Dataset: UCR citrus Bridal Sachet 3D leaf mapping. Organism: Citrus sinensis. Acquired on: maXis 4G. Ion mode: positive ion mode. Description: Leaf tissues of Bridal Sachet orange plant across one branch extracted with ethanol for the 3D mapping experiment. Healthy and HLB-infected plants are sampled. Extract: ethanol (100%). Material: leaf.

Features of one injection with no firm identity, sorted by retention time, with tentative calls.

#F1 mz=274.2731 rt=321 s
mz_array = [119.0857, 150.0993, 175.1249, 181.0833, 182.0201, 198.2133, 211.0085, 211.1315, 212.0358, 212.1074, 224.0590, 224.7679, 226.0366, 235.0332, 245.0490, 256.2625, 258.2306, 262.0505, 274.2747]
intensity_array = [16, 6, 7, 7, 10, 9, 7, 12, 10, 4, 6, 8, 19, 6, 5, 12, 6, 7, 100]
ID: Best ion formula, uncertain: C16H36NO2+. A better scan would help confirm this.

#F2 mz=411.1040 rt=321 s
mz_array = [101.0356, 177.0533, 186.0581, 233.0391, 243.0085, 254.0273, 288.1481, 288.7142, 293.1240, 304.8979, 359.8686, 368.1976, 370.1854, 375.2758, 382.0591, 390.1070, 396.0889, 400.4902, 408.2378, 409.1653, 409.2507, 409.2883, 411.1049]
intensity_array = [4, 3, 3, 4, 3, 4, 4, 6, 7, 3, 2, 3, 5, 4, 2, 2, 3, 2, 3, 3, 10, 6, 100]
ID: Best ion formula, uncertain: C20H20NaO8+. A better scan would help confirm this.

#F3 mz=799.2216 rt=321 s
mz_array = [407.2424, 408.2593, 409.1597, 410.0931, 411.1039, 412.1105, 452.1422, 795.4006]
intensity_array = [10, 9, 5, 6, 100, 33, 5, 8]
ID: The ion is C40H40NaO16+. A better scan would help confirm this. Confidence 0.96.

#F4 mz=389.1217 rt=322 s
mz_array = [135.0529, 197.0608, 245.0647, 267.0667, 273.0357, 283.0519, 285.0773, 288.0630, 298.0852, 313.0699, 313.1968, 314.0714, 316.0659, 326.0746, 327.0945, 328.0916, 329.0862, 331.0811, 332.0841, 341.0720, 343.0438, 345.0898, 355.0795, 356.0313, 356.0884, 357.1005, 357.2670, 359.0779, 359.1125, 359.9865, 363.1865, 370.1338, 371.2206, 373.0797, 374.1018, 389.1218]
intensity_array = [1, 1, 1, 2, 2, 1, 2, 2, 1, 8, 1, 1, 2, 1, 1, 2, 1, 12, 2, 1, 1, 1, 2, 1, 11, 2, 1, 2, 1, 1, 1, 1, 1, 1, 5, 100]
annotation = ["", "C13H9O2+", "C10H13O7+", "C16H11O4+", "C14H9O6+", "", "C16H13O5+", "", "", "C17H13O6+", "", "", "", "", "", "", "", "C17H15O7+", "", "", "", "", "C19H15O7+", "", "", "", "", "C18H15O8+", "C19H19O7+", "", "", "", "", "", "", "C20H21O8+ (precursor)"]
ID: [M+H]+ of C20H20O8; a weak lead is Artemetin, COc1ccc(-c2oc3cc(OC)c(OC)c(O)c3c(=O)c2OC)cc1OC or something close to it. Likely class: Flavonoids. Confidence 0.56.
Structure candidates for C20H20O8 [M+H]+, most likely first: Artemetin, COc1ccc(-c2oc3cc(OC)c(OC)c(O)c3c(=O)c2OC)cc1OC: 0.10; Myricetin 3,7,3',4',5'-O-Methylether, COc1cc(O)c2c(=O)c(OC)c(-c3cc(OC)c(OC)c(OC)c3)oc2c1: 0.05; COc1cc2oc(-c3cc(O)c(O)cc3C(C)C)c(OC)c(=O)c2c(O)c1O: 0.04; COc1ccc(-c2oc3c(OC)c(CO)cc(O)c3c(=O)c2OC)cc1OC: 0.04; none of these: 0.77

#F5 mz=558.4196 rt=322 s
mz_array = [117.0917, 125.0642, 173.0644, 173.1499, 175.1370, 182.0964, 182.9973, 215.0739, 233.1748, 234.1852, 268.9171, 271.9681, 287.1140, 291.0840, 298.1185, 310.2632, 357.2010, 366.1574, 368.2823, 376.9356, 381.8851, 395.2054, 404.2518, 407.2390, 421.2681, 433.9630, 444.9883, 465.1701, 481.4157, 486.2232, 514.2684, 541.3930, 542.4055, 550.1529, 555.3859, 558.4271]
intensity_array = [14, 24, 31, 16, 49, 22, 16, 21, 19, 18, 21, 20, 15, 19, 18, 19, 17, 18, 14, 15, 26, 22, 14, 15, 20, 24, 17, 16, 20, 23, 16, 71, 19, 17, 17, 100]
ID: Precursor loses NH3 to 541.3930. Small ions: 117.0917 C6H13O2+.

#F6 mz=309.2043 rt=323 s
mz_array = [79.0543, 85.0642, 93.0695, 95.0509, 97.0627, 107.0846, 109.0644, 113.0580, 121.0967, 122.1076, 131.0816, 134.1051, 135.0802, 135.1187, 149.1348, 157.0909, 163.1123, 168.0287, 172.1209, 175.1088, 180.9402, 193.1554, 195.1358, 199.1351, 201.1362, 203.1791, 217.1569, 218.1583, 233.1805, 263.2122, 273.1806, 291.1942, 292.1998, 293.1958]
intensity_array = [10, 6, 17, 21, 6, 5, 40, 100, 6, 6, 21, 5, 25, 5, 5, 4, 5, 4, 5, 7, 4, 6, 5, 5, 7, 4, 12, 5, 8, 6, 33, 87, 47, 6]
annotation = ["C6H7+", "C5H9O+", "C7H9+", "", "", "C8H11+", "C7H9O+", "C6H9O2+", "", "", "", "", "C9H11O+", "", "", "", "C11H15O+", "", "", "", "", "", "C12H19O2+", "", "", "C15H23+", "C15H21O+", "", "", "", "", "C18H27O3+", "", ""]
ID: Best ion formula, uncertain: C18H29O4+. A better scan would help confirm this. Confidence 0.86.

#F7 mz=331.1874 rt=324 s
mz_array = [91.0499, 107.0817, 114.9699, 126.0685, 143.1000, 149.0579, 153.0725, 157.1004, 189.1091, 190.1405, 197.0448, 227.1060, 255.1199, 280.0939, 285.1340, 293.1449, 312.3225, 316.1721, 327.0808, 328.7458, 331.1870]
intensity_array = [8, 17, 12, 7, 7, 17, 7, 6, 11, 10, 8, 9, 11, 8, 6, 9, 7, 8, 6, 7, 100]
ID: Best ion formula, uncertain: C18H28NaO4+. Another ion of the same compound would help confirm this.

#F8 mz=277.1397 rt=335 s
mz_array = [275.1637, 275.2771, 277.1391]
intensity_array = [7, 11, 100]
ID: Best ion formula, uncertain: C14H22NaO4+. Another ion of the same compound would help confirm this.

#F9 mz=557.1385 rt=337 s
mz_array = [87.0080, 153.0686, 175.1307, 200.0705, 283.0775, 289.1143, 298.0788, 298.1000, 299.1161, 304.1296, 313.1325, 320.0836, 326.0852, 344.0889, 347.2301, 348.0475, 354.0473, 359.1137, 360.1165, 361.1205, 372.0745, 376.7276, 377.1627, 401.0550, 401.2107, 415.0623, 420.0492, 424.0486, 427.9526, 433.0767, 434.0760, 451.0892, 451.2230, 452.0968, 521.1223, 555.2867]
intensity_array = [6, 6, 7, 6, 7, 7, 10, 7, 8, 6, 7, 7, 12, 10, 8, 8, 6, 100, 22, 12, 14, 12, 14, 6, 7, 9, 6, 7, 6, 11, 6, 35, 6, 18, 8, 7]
annotation = ["C3H3O3+", "", "C9H19O3+", "", "C13H15O7+", "C9H21O10+", "", "", "C20H20K+", "", "C21H22K+", "", "", "", "", "", "", "C19H19O7+", "", "", "", "", "", "", "", "", "", "", "", "C20H17O11+", "", "", "", "", "C26H26KO9+", ""]
ID: Best ion formula, uncertain: C26H30KO11+. A better scan would help confirm this. Confidence 0.72.

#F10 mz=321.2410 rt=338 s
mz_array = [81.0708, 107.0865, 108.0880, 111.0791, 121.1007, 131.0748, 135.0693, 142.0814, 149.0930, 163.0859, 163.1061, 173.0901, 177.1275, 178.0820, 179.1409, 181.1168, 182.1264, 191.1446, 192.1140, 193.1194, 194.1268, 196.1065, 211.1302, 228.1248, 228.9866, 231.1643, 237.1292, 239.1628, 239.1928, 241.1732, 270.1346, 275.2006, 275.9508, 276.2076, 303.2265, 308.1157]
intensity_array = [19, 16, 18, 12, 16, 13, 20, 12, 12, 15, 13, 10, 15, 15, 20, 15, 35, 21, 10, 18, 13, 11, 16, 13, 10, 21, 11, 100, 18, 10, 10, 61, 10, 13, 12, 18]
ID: Best ion formula, uncertain: C20H33O3+.

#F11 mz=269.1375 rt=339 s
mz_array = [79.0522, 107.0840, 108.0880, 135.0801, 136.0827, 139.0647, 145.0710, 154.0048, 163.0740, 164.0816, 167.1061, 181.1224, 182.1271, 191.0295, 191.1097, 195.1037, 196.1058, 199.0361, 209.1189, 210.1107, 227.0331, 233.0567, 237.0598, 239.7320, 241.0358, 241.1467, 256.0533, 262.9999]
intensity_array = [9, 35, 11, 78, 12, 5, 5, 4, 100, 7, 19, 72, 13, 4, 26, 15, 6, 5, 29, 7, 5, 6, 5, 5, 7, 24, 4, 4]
annotation = ["", "C8H11+", "", "C9H11O+", "", "", "", "", "C10H11O2+", "", "C10H15O2+", "C11H17O2+", "", "", "", "", "", "", "", "", "", "", "", "", "", "", "", ""]
ID: Likely formula C14H20O5 ([M+H]+, ion C14H21O5+). A better scan would help confirm this. Confidence 0.73.

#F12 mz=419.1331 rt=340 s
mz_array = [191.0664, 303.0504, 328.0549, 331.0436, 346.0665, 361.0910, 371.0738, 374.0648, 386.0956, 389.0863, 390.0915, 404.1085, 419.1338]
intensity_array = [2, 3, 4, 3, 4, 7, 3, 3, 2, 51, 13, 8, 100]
annotation = ["", "C15H11O7+", "", "C16H11O8+", "", "C18H17O8+", "C19H15O8+", "", "", "C19H17O9+", "", "", "C21H23O9+ (precursor)"]
ID: [M+H]+ of C21H22O9; a weak lead is 7-Hydroxy-3,3',4',5,6,8-hexamethoxyflavone, COc1ccc(-c2oc3c(OC)c(O)c(OC)c(OC)c3c(=O)c2OC)cc1OC or something close to it. Likely class: Flavonoids. Confidence 0.53.
Structure candidates for C21H22O9 [M+H]+, most likely first: COc1ccc(-c2oc3c(OC)c(OC)c(OC)c(O)c3c(=O)c2OC)cc1OC: 0.30; Natsudaidain, COc1ccc(-c2oc3c(OC)c(OC)c(OC)c(OC)c3c(=O)c2O)cc1OC: 0.07; 7-Hydroxy-3,3',4',5,6,8-hexamethoxyflavone, COc1ccc(-c2oc3c(OC)c(O)c(OC)c(OC)c3c(=O)c2OC)cc1OC: 0.05; Gardenin A, COc1cc(-c2cc(=O)c3c(O)c(OC)c(OC)c(OC)c3o2)cc(OC)c1OC: 0.03; none of these: 0.55

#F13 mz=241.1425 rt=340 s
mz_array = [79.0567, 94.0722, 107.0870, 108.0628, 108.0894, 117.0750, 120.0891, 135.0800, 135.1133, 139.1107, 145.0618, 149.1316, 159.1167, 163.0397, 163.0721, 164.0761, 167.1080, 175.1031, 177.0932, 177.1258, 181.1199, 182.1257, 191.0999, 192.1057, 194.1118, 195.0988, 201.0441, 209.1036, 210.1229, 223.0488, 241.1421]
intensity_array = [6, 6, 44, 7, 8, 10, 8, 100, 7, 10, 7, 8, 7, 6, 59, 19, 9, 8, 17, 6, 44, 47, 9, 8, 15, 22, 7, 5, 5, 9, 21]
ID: Best ion formula, uncertain: C13H21O4+. A better scan would help confirm this.

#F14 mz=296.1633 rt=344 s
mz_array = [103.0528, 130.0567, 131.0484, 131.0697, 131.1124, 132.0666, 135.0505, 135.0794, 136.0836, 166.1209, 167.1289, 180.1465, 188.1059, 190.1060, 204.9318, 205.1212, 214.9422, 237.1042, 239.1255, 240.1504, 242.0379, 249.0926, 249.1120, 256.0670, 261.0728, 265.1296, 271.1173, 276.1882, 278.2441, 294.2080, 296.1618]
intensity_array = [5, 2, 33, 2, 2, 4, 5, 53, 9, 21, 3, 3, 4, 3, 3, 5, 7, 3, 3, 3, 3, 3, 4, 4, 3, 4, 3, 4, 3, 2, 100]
annotation = ["C8H7+ (piece *C=Cc1ccccc1)", "", "C9H7O+", "", "", "", "", "C9H11O+", "", "C10H16NO+", "", "", "C12H14NO+ (piece *CCN(C)C(=O)C=Cc1ccccc1)", "", "", "C13H17O2+", "", "", "", "", "", "", "", "", "", "", "", "", "", "", "C19H22NO2+ (precursor)"]
ID: Likely Herclavine, COc1ccc(CCN(C)C(=O)C=Cc2ccccc2)cc1 (C19H21NO2, [M+H]+). Likely class: Cinnamic acids and derivatives. Confidence 0.72.
Structure candidates for C19H21NO2 [M+H]+, most likely first: Herclavine, COc1ccc(CCN(C)C(=O)C=Cc2ccccc2)cc1: 0.72; none of these: 0.28

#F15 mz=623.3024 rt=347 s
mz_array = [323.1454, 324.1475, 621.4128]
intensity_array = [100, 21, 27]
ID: Best ion formula, uncertain: C30H48NaO12+. Confidence 0.52.

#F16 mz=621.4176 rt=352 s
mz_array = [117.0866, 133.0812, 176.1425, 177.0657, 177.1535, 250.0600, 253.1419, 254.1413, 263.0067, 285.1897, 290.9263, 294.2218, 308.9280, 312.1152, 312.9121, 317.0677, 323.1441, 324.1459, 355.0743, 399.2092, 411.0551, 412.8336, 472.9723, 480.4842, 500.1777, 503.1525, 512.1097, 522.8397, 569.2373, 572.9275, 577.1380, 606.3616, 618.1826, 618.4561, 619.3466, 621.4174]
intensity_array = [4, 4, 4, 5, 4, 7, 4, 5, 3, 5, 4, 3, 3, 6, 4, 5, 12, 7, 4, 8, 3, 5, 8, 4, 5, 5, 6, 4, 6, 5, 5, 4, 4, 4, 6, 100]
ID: Best ion formula, uncertain: C30H62NaO11+. Another ion of the same compound would help confirm this.
